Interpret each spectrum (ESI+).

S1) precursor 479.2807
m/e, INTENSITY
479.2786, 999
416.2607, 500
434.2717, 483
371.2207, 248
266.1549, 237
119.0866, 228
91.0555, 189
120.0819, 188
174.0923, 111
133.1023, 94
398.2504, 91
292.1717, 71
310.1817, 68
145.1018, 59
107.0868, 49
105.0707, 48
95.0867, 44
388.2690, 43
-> Fragments with one fitting formula: 145.1018 C11H13+, 105.0707 C8H9+. Formula: undetermined. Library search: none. tR 331 s.

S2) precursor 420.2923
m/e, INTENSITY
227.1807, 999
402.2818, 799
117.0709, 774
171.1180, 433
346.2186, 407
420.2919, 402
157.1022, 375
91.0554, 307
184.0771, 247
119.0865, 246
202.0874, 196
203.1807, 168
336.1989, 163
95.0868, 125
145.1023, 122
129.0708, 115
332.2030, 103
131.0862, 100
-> Precursor loses H2O to 402.2818. Fragments with one fitting formula: 157.1022 C12H13+, 131.0862 C10H11+, 129.0708 C10H9+, 119.0865 C9H11+. Formula: undetermined. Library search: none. tR 347 s.

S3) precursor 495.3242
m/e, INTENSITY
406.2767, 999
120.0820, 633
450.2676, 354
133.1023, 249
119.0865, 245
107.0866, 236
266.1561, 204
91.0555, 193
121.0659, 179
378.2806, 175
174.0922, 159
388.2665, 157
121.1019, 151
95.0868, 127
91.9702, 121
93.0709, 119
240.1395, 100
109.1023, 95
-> Tentative composition C27H47N2O4S+. tR 334 s.
Assigned peaks: 93.0709 C7H9+; 107.0866 C8H11+; 109.1023 C8H13+; 119.0865 C9H11+; 120.0820 C8H10N+; 121.0659 C8H9O+; 121.1019 C9H13+; 133.1023 C10H13+; 174.0922 C11H12NO+; 240.1395 C16H18NO+; 378.2806 C26H36NO+; 388.2665 C24H38NOS+; 406.2767 C24H40NO2S+ loss of C3H7NO2; 450.2676 C25H40NO4S+ loss of C2H7N

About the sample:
Source: Solanum tuberosum
MS platform: Orbitrap
Sample: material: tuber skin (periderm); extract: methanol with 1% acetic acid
